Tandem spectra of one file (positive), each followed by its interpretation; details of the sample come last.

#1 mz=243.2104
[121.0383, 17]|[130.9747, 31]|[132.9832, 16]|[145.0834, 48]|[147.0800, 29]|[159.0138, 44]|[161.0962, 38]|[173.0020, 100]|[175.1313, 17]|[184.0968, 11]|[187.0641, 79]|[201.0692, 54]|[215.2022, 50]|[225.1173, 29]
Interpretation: Ion formula C18H27+; adduct and structure open. This scan alone may not settle the call. Much of the strong signal is not assigned to this ion. Retention 11.7 min.

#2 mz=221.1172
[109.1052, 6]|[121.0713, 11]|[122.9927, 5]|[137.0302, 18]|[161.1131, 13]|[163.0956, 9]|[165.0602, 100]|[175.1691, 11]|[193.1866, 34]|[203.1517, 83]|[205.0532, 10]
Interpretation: Ion formula C13H17O3+; adduct and structure open. This scan alone may not settle the call. Much of the strong signal is not assigned to this ion. Retention 10.6 min.

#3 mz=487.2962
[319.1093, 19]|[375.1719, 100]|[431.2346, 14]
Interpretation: [M+H]+ of C29H43O4P; best candidate, uncertain: CC(C)(C)c1cc2c(c(C(C)(C)C)c1)OP(=O)(O)Oc1c(cc(C(C)(C)C)cc1C(C)(C)C)C2. Retention 11.4 min.
Possible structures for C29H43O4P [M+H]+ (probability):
CC(C)(C)c1cc2c(c(C(C)(C)C)c1)OP(=O)(O)Oc1c(cc(C(C)(C)C)cc1C(C)(C)C)C2: 53%
CC(C)(C)c1ccc2c(C(C)(C)C)c1Cc1c(C(C)(C)C)ccc(c1C(C)(C)C)OP(=O)(O)O2: 4%
COP1(=O)Oc2c(cc(C(C)(C)C)cc2C(C)(C)C)-c2cc(C(C)(C)C)cc(C(C)(C)C)c2O1: 4%
CC(C)(C)c1cc2c(c(C(C)(C)C)c1)Cc1c(cc(C(C)(C)C)cc1C(C)(C)C)OP(=O)(O)O2: 4%
something else: 35%
Annotated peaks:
m/z 431.2346 C25H36O4P+ loss of C4H8
m/z 375.1719 C21H28O4P+ loss of C8H16
m/z 319.1093 C17H20O4P+ loss of C12H24

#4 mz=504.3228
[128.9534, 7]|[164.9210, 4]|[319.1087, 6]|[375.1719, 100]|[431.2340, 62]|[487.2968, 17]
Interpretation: Ion formula probably C29H47NO4P+. Retention 11.3 min.
Possible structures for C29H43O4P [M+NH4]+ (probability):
CC(C)(C)c1cc2c(c(C(C)(C)C)c1)OP(=O)(O)Oc1c(cc(C(C)(C)C)cc1C(C)(C)C)C2: 47%
something else: 53%
Annotated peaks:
m/z 487.2968 C29H44O4P+ loss of NH3
m/z 431.2340 C25H36O4P+ loss of C4H11N
m/z 375.1719 C21H28O4P+ loss of C8H19N
m/z 319.1087 C17H20O4P+ loss of C12H27N

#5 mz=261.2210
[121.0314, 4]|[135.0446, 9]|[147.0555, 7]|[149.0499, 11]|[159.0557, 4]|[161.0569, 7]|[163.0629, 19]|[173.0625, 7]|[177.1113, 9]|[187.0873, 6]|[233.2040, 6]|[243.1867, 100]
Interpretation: Ion formula probably C18H29O+. This scan alone may not settle the call. Much of the strong signal is not assigned to this ion. Retention 10.9 min.

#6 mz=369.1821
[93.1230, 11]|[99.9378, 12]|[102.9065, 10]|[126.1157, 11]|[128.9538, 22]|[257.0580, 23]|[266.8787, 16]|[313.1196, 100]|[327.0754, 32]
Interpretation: Ion formula probably C21H25N2O4+. Retention 11.1 min.

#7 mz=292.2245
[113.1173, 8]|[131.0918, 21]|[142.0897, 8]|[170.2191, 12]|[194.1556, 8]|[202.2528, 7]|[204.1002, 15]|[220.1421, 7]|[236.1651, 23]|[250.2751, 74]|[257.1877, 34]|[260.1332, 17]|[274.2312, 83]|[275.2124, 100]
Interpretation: Ion formula probably C16H31NNaO2+. This ion alone may not settle the call. Much of the strong signal is not assigned to this ion. Retention 11.6 min.

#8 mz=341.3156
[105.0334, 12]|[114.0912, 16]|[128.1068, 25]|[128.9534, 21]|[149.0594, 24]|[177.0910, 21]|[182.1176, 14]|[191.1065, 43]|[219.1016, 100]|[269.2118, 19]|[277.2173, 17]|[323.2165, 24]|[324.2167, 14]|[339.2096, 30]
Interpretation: Ion formula probably C20H41N2O2+. This scan alone may not settle the call. Retention 10.7 min.

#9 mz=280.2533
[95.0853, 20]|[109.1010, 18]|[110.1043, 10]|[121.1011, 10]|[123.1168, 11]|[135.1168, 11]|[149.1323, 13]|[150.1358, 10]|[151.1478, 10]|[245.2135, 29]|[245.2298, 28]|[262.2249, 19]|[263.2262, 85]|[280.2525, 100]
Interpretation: Losses from the precursor: NH3 to 263.2262. Retention 10.8 min.

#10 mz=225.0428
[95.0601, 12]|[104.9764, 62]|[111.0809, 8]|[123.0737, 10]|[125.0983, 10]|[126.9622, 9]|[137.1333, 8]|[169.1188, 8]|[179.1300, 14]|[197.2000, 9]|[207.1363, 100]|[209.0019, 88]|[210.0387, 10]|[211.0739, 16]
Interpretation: Fragments with one fitting formula: 95.0601 C5H7N2+. Retention 11.2 min.

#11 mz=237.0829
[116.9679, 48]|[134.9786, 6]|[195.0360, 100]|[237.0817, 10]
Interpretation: Probably not a sample metabolite as such: calcium adduct ion, CaC8H21O3S+. Retention 10.5 min.

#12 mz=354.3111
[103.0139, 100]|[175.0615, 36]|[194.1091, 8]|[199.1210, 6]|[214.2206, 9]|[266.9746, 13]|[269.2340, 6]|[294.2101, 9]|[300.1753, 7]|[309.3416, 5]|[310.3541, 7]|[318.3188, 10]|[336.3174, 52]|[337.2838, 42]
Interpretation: Likely siloxane background ion. This scan alone may not settle the call. Retention 10.9 min.

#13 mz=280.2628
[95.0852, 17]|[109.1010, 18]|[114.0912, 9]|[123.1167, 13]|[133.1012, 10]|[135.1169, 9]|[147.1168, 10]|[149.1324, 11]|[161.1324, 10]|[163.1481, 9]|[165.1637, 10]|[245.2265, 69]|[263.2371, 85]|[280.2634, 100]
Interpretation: Probably FA 18:2 amide, C18H33NO, as [M+H]+. Retention 11.8 min.
Annotated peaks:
m/z 280.2634 precursor
m/z 263.2371 C18H31O+ loss of NH3
m/z 245.2265 C18H29+ loss of H2O + NH3
m/z 165.1637 C12H21+ loss of C6H13NO
m/z 163.1481 C12H19+ loss of C6H15NO
m/z 149.1324 C11H17+ loss of C7H17NO
m/z 147.1168 C11H15+ loss of C7H19NO
m/z 135.1169 C10H15+ loss of C8H19NO
m/z 133.1012 C10H13+ loss of C8H21NO
m/z 123.1167 C9H15+ loss of C9H19NO
m/z 114.0912 C6H12NO+ loss of C12H22
m/z 109.1010 C8H13+ loss of C10H21NO
m/z 95.0852 C7H11+ loss of C11H23NO

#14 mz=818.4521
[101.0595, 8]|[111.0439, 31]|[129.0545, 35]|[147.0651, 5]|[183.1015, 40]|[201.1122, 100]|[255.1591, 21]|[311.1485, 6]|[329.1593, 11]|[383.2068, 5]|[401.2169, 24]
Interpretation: [M+NH4]+ of C40H64O16; best candidate, uncertain: O=C1CCCCC(=O)OCCCCOC(=O)CCCCC(=O)OCCCCOC(=O)CCCCC(=O)OCCCCOC(=O)CCCCC(=O)OCCCCO1. Retention 10.8 min.
Possible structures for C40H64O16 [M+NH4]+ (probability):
O=C1CCCCC(=O)OCCCCOC(=O)CCCCC(=O)OCCCCOC(=O)CCCCC(=O)OCCCCOC(=O)CCCCC(=O)OCCCCO1: 61%
something else: 39%
Annotated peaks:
m/z 401.2169 C20H33O8+
m/z 383.2068 C20H31O7+
m/z 329.1593 C16H25O7+
m/z 311.1485 C16H23O6+
m/z 255.1591 C14H23O4+
m/z 201.1122 C10H17O4+
m/z 183.1015 C10H15O3+
m/z 147.0651 C6H11O4+
m/z 129.0545 C6H9O3+
m/z 111.0439 C6H7O2+
m/z 101.0595 C5H9O2+

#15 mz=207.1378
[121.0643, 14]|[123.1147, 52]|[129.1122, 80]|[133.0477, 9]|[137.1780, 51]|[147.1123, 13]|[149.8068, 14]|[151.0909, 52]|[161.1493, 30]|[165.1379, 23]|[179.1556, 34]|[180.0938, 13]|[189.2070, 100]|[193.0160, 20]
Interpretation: Ion formula C13H19O2+; adduct and structure open. This scan alone may not settle the call. Much of the strong signal is not assigned to this ion. Retention 11.2 min.

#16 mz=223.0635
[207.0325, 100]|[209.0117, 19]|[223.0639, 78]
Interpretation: Likely siloxane background ion. Retention 11.1 min.

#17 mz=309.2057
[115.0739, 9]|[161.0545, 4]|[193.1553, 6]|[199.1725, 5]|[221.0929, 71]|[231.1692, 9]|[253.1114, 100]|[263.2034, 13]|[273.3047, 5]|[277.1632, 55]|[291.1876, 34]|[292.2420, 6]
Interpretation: Ion formula C18H29O4+; adduct and structure open. This scan alone may not settle the call. Much of the strong signal is not assigned to this ion. Retention 11.1 min.

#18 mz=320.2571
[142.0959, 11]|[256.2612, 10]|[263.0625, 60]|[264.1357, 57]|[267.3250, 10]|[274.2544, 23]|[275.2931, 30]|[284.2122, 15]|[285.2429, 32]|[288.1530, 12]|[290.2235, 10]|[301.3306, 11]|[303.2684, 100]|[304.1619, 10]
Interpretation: Ion formula probably C20H34NO2+. Retention 11.3 min.

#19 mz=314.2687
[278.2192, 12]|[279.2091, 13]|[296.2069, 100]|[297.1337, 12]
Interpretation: Ion formula probably C18H36NO3+. Much of the strong signal is not assigned to this ion. Retention 10.3 min.

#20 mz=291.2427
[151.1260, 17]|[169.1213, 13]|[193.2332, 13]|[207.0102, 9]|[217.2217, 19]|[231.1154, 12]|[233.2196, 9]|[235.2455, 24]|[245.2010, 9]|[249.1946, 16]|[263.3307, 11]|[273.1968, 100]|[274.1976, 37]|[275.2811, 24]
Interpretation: Ion formula probably C18H31N2O+. This scan alone may not settle the call. Much of the strong signal is not assigned to this ion. Retention 10.4 min.

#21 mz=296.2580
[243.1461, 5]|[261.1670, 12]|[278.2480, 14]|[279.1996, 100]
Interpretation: Ion formula C18H34NO2+; adduct and structure open. Much of the strong signal is not assigned to this ion. Retention 10.8 min.

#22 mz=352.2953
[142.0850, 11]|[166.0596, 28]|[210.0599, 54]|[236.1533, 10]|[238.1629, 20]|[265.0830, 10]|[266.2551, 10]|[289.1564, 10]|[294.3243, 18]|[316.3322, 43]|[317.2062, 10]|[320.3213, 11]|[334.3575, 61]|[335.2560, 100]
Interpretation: Ion formula probably C20H38N3O2+. Much of the strong signal is not assigned to this ion. Retention 10.7 min.

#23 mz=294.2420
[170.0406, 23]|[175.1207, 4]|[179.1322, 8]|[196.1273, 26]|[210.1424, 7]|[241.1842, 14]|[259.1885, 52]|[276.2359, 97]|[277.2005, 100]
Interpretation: Ion formula C18H32NO2+; adduct and structure open. This scan alone may not settle the call. Much of the strong signal is not assigned to this ion. Retention 11.3 min.

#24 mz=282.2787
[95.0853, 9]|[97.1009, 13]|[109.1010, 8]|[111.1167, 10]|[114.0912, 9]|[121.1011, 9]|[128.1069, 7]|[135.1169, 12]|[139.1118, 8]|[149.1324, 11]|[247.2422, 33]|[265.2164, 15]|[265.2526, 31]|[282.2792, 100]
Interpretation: Tentatively the lipid FA 18:1 amide (C18H35NO, [M+H]+). Retention 11.0 min.
Annotated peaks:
m/z 282.2792 precursor
m/z 265.2526 C18H33O+ loss of NH3
m/z 247.2422 C18H31+ loss of H2O + NH3
m/z 149.1324 C11H17+ loss of C7H19NO
m/z 139.1118 C9H15O+ loss of C9H21N
m/z 135.1169 C10H15+ loss of C8H21NO
m/z 128.1069 C7H14NO+ loss of C11H22
m/z 121.1011 C9H13+ loss of C9H23NO
m/z 114.0912 C6H12NO+ loss of C12H24
m/z 111.1167 C8H15+ loss of C10H21NO
m/z 109.1010 C8H13+ loss of C10H23NO
m/z 97.1009 C7H13+ loss of C11H23NO
m/z 95.0853 C7H11+ loss of C11H25NO

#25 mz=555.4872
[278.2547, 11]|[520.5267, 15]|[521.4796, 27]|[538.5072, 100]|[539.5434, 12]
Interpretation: Ion formula probably C36H63N2O2+. This scan alone may not settle the call. Much of the strong signal is not assigned to this ion. Retention 11.5 min.

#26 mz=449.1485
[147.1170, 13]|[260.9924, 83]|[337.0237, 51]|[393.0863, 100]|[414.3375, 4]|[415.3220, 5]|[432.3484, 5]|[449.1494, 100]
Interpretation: Losses from the precursor: C4H8 to 393.0863. Fragments with one fitting formula: 147.1170 C11H15+. Candidate ion formulas, none certain: C20H25N4O6S+ (73% of fragment height). Retention 11.2 min.

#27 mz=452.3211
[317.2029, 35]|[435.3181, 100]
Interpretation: Ion formula C22H46NO8+; adduct and structure open. This scan alone may not settle the call. Retention 11.3 min.

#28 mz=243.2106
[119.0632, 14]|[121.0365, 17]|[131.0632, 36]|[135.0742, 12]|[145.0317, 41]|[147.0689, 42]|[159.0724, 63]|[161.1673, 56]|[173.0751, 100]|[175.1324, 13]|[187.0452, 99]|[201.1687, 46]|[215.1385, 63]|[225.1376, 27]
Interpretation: Ion formula C18H27+; adduct and structure open. This scan alone may not settle the call. Much of the strong signal is not assigned to this ion. Retention 10.5 min.

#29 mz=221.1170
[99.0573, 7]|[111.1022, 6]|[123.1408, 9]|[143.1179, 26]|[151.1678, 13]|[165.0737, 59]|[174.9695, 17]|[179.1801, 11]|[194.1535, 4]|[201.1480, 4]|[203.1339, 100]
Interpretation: Ion formula C13H17O3+; adduct and structure open. This scan alone may not settle the call. Much of the strong signal is not assigned to this ion. Retention 11.7 min.

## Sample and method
Source: Homo sapiens
Instrument: LTQ Orbitrap Velos
Method: lipidomics, positive mode
Time: 12 hours
Material: Calu-3 2B4 cells
Treatment: MERS-CoV expressing RFP infection
Dataset: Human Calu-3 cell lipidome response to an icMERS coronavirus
